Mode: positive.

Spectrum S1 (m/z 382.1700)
strong (>30%): 171.101 [C9H15O3+] 189.112 [C9H17O4+] 341.335
medium (5-30%): 128.831 128.852 128.881 128.895 128.914 262.826 270.308 318.161 318.232 343.277 347.133 [C15H23O9+ (H2O + NH3 lost)]
Interpretation: Ion C15H28NO10+, likely [M+NH4]+ of C15H24O10; structure open. Retention time: 337 s.

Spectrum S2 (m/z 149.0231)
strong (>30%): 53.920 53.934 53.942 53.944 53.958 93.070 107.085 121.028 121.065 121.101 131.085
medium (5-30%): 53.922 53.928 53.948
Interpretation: Ion formula C8H5O3+; adduct and structure open. Much of the strong signal is not assigned to this ion. Retention time: 362 s.

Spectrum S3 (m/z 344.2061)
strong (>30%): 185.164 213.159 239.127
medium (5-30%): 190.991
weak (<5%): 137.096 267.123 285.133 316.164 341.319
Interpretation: Tentative composition C17H30NO6+. This scan alone may not settle the call. Much of the strong signal is not assigned to this ion. Retention time: 346 s.

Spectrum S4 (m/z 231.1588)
strong (>30%): 149.132 [C11H17+ (CH6O4 lost)] 195.137 [C12H19O2+ (2 H2O lost)] 213.148 [C12H21O3+ (H2O lost)]
medium (5-30%): 53.925 53.937 53.939 53.945 53.949 53.961 53.964 53.966 53.971 177.127 [C12H17O+ (3 H2O lost)] 213.126
Interpretation: Ion C12H23O4+, likely [M+H]+ of C12H22O4; structure open. Retention time: 390 s.
Chance of each structure for C12H22O4 [M+H]+: Dodecanedioic acid, O=C(O)CCCCCCCCCCC(=O)O 24%; Virginiamycin butanolide D, CCCCCCC(O)C1C(=O)OCC1CO 3%; other 73%

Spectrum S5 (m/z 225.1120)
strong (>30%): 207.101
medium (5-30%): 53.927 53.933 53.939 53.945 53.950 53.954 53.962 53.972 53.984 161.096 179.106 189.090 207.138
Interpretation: Tentatively Olivetolcarboxylic acid, CCCCCc1cc(O)cc(O)c1C(=O)O (C12H16O4, [M+H]+). Much of the strong signal is not assigned to this ion. Retention time: 342 s.

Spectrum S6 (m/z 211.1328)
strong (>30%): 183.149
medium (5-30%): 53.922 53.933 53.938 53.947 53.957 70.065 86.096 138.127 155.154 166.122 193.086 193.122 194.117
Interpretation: Precursor loses H2O to 193.122. Retention time: 318 s.

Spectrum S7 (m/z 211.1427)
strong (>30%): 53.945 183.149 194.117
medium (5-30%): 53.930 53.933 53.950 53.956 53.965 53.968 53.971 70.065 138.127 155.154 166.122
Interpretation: Precursor loses NH3 to 194.117, CO to 183.149, CH3NO to 166.122. Retention time: 319 s.

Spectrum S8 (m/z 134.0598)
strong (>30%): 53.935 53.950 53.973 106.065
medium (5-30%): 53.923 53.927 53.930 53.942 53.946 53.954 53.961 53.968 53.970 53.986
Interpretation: Tentative composition C8H8NO+. Much of the strong signal is not assigned to this ion. Retention time: 341 s.

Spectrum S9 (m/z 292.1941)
strong (>30%): 203.070 257.156 [C14H25O2S+ (H2O + NH3 lost)] 275.167 [C14H27O3S+ (NH3 lost)]
medium (5-30%): 128.900 191.770 229.125 [C12H21O2S+ (C2H9NO lost)] 274.106
weak (<5%): 128.826 128.837 128.856 128.956 143.034 179.143 [C12H19O+] 262.817
Interpretation: Tentative composition C14H30NO3S+. This scan alone may not settle the call. Retention time: 379 s.

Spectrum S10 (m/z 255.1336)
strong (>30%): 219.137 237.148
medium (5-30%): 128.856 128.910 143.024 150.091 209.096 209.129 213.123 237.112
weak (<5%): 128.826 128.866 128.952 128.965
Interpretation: Tentative composition C12H19N2O4+. This ion alone may not settle the call. Much of the strong signal is not assigned to this ion. Retention time: 329 s.

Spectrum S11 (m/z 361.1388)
strong (>30%): 315.134 [C17H19N2O4+ (CH2O2 lost)] 333.144 [C17H21N2O5+ (CO lost)] 343.128 [C18H19N2O5+ (H2O lost)]
medium (5-30%): 128.861 128.944 178.086 [C10H12NO2+] 192.787 255.111 273.122 [C15H17N2O3+ (C3H4O3 lost)] 283.108 [C16H15N2O3+ (C2H6O3 lost)] 301.116 325.117 [C18H17N2O4+ (2 H2O lost)] 341.367 343.285
Interpretation: Ion C18H21N2O6+, likely [M+H]+ of C18H20N2O6; structure open. Retention time: 335 s.

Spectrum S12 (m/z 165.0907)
strong (>30%): 137.096 [C9H13O+ (CO lost)]
medium (5-30%): 53.908 53.911 53.920 53.922 53.930 53.933 53.939 53.942 53.954 53.961 109.101 [C8H13+ (C2O2 lost)] 119.085 [C9H11+ (CH2O2 lost)] 147.080 [C10H11O+ (H2O lost)]
Interpretation: Ion C10H13O2+, likely [M+H]+ of C10H12O2; structure open. Retention time: 368 s.

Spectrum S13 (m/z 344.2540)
strong (>30%): 185.164 [C10H21N2O+] 213.159 [C11H21N2O2+] 341.338
medium (5-30%): 120.103 128.852 128.876 165.090 [C10H13O2+] 165.127 [C11H17O+] 219.138 [C14H19O2+] 239.127 267.123 267.158 270.232 283.685
Interpretation: Tentative composition C17H34N3O4+. Retention time: 348 s.

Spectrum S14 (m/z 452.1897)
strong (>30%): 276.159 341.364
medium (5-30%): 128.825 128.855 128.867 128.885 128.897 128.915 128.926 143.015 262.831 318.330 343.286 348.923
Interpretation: Tentative composition C22H30NO9+. This scan alone may not settle the call. Much of the strong signal is not assigned to this ion. Retention time: 399 s.

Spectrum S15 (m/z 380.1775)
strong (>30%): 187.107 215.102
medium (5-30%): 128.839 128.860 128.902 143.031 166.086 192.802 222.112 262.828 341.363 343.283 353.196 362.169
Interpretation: No annotation. Retention time: 327 s.

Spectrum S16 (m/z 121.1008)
strong (>30%): 93.069 [C7H9+ (C2H4 lost)]
medium (5-30%): 53.921 53.924 53.932 53.935 53.938 53.944 53.949 53.953 53.960 53.965 53.970 53.983 79.054 [C6H7+ (C3H6 lost)]
Interpretation: Tentative composition C9H13+. This spectrum alone may not be enough to confirm it. Retention time: 358 s.

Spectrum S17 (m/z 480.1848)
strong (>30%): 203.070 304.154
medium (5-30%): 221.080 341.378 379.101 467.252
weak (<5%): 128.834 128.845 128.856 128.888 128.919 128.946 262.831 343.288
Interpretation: Candidate ion formulas, none certain: C23H30NO10+ 0.18. Retention time: 333 s.

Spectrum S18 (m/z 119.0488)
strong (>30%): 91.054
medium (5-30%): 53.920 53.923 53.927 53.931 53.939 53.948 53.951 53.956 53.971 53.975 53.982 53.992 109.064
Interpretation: Ion formula C8H7O+; adduct and structure open. This scan alone may not settle the call. Much of the strong signal is not assigned to this ion. Retention time: 359 s.

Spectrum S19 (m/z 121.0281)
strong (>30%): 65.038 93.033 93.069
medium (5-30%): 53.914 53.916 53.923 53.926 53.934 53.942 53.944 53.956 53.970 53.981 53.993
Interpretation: Ion formula C7H5O2+; adduct and structure open. Much of the strong signal is not assigned to this ion. Retention time: 312 s.

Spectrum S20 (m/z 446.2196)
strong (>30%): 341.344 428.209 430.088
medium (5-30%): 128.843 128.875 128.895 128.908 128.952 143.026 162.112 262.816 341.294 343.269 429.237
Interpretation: Tentative composition C24H33ClN3O3+. Much of the strong signal is not assigned to this ion. Retention time: 313 s.

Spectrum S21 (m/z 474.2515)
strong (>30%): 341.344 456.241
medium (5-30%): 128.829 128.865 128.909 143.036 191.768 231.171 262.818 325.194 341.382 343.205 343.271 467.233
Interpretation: Tentative composition C23H40NO7S+. This ion alone may not settle the call. Retention time: 354 s.

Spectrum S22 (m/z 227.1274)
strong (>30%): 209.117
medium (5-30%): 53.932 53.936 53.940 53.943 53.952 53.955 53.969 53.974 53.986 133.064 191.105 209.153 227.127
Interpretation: Ion formula C12H19O4+; adduct and structure open. Much of the strong signal is not assigned to this ion. Retention time: 340 s.

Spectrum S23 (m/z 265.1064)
strong (>30%): 223.096 [C12H15O4+ (C2H2O lost)]
medium (5-30%): 128.824 128.847 128.858 130.050 143.034 [C6H7O4+] 233.116 247.168 248.092 262.827
weak (<5%): 70.921 128.890 128.908 205.086 [C12H13O3+ (C2H4O2 lost)]
Interpretation: Ion C14H17O5+, likely [M+H]+ of C14H16O5; structure open. Retention time: 378 s.

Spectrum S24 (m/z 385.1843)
strong (>30%): 209.080 [C11H13O4+] 209.153 [C13H21O2+] 341.390
medium (5-30%): 120.123 128.827 128.834 128.891 128.905 128.952 209.115 262.812 287.200 343.260 348.927
Interpretation: Tentative composition C19H29O8+. This scan alone may not settle the call. Retention time: 375 s.

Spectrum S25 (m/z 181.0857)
strong (>30%): 135.080 [C9H11O+ (CH2O2 lost)] 153.091 [C9H13O2+ (CO lost)] 163.075 [C10H11O2+ (H2O lost)]
medium (5-30%): 53.928 53.933 53.936 53.939 53.946 53.951 53.954 53.970 93.069 [C7H9+ (C3H4O3 lost)] 117.069 [C9H9+ (CH2O2 + H2O lost)] 163.111
Interpretation: Ion C10H13O3+, likely [M+H]+ of C10H12O3; structure open. Retention time: 324 s.

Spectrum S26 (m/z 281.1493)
strong (>30%): 134.096 [C9H12N+] 176.106 [C11H14NO+] 221.128 [C12H17N2O2+ (C2H4O2 lost)] 239.138 [C12H19N2O3+ (C2H2O lost)] 253.154 [C13H21N2O3+ (CO lost)] 263.138 [C14H19N2O3+ (H2O lost)]
medium (5-30%): 148.112 [C10H14N+] 175.122 [C11H15N2+] 193.133 [C11H17N2O+ (C3H4O3 lost)] 235.143 [C13H19N2O2+ (CH2O2 lost)] 245.128 [C14H17N2O2+ (2 H2O lost)] 265.019
weak (<5%): 143.020 179.117 [C10H15N2O+]
Interpretation: Tentative composition C14H21N2O4+. This spectrum alone may not be enough to confirm it. Retention time: 402 s.
Chance of each structure for C14H20N2O4 [M+H]+: Tyrosyl-Valine, CC(C)C(NC(=O)C(N)Cc1ccc(O)cc1)C(=O)O 24%; other 76%

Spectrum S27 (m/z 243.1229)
strong (>30%): 207.101 [C12H15O3+ (2 H2O lost)] 225.113
medium (5-30%): 70.921 128.857 128.928 128.942 143.029 183.101 [C10H15O3+ (C2H4O2 lost)] 183.117 189.090 [C12H13O2+ (3 H2O lost)] 192.788 215.109 215.140 225.150
Interpretation: Tentative composition C12H19O5+. Retention time: 342 s.

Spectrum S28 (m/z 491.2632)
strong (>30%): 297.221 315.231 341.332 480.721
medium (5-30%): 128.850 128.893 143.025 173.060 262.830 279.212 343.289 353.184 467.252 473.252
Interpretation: Tentative composition C27H39O8+. Much of the strong signal is not assigned to this ion. Retention time: 392 s.

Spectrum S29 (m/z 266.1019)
strong (>30%): 130.049 [C5H8NO3+] 248.091 [C13H14NO4+ (H2O lost)]
medium (5-30%): 148.060 [C5H10NO4+] 220.096 [C12H14NO3+ (CH2O2 lost)]
weak (<5%): 84.044 [C4H6NO+]
Interpretation: Tentatively N-Phenylacetylglutamic acid, O=C(O)CCC(NC(=O)Cc1ccccc1)C(=O)O (C13H15NO5, [M+H]+). Likely class: Carboxylic acids and derivatives. Retention time: 330 s.
Chance of each structure for C13H15NO5 [M+H]+: N-Phenylacetylglutamic acid, O=C(O)CCC(NC(=O)Cc1ccccc1)C(=O)O 51%; other 49%

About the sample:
Sample origin: Homo sapiens
Instrument: LTQ Orbitrap
Time: 24 h
Treatment: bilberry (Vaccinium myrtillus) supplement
Method: positive ionization, DDA, LTQ Orbitrap
Material: urine
Study: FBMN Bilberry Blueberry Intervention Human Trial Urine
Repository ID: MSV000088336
